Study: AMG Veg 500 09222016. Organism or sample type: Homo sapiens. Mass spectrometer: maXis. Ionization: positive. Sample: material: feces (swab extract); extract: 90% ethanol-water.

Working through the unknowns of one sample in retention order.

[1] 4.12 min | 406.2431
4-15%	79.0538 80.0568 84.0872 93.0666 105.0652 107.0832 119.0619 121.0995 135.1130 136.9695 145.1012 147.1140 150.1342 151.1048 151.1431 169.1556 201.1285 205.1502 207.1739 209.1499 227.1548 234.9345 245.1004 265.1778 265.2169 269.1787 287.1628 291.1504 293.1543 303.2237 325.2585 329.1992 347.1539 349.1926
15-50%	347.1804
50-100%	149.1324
C19H36NO8+; most likely C19H32O8 as [M+NH4]+. No structure assigned.
Peak formulas, by exact mass: 79.0538: C6H7+; 145.1012: C11H13+; 149.1324: C11H17+; 207.1739: C14H23O+; 245.1004: C11H17O6+; 265.1778: C16H25O3+; 287.1628: C18H23O3+
Possible structures for C19H32O8 [M+NH4]+ (probability): Dihydroroseoside, CC(C=CC1(O)C(C)CC(=O)CC1(C)C)OC1OC(CO)C(O)C(O)C1O (0.09); Rehmaionoside C, CC(=O)C=CC1(O)C(C)(C)CCCC1(C)OC1OC(CO)C(O)C(O)C1O (0.06); CCC=CCC1C(CC(=O)OC)CCC1OC1OC(CO)C(O)C(O)C1O (0.04); not listed (0.81)

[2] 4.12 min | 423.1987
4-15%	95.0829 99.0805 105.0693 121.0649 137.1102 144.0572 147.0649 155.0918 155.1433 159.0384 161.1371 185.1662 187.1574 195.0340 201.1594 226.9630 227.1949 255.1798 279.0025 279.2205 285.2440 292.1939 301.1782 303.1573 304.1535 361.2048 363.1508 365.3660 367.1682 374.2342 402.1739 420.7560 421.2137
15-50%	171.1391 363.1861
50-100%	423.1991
Ion formula probably C20H32NaO8+. This scan alone may not settle the call.

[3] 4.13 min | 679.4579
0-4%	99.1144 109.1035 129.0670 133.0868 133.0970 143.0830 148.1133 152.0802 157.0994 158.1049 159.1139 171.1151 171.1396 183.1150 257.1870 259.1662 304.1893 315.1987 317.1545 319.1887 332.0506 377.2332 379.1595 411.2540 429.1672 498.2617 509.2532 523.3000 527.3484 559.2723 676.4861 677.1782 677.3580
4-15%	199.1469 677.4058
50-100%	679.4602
Ion formula probably C33H68NaO12+. Another ion of the same compound would help confirm this.

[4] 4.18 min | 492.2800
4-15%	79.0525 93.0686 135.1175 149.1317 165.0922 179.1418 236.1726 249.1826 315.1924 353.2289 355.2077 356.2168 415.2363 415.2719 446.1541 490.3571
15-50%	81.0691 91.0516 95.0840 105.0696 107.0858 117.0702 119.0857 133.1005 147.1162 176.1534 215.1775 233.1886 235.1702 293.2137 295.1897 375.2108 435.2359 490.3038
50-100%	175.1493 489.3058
Ion formula probably C23H42NO10+.

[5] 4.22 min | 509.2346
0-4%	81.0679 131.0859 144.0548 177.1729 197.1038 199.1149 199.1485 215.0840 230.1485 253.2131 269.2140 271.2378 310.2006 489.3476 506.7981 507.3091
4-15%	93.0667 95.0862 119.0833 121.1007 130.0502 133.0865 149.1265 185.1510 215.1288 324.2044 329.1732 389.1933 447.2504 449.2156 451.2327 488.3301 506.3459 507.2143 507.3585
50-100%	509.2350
Ion formula probably C24H38NaO10+.

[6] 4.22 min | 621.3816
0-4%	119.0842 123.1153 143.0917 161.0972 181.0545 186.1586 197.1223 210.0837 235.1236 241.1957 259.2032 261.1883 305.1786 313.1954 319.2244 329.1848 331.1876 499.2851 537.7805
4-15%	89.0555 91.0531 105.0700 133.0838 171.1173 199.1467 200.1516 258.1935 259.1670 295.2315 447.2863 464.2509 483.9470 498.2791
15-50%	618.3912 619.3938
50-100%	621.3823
Low-mass fragments fit 143.0917 C5H11N4O+, 105.0700 C8H9+, 91.0531 C7H7+. Formula: undetermined. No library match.

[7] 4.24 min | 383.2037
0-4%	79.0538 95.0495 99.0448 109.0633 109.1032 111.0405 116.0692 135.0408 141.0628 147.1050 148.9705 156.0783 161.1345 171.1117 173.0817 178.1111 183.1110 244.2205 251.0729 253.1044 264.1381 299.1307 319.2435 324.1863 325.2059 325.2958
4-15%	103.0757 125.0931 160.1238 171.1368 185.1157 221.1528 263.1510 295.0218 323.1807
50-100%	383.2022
Mass differences fit C2H4O2 to 323.1807. Low-mass fragments fit 171.1368 C10H19O2+, 171.1117 C8H15N2O2+, 79.0538 C6H7+. Formula: undetermined. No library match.

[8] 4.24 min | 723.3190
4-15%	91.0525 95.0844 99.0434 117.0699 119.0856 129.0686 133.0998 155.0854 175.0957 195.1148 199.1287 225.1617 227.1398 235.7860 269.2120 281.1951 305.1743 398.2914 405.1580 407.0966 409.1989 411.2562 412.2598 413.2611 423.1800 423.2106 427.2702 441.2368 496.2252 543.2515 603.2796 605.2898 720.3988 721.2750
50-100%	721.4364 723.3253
Low-mass fragments fit 129.0686 C10H9+, 117.0699 C9H9+, 99.0434 C5H7O2+, 95.0844 C7H11+. Formula: undetermined. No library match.
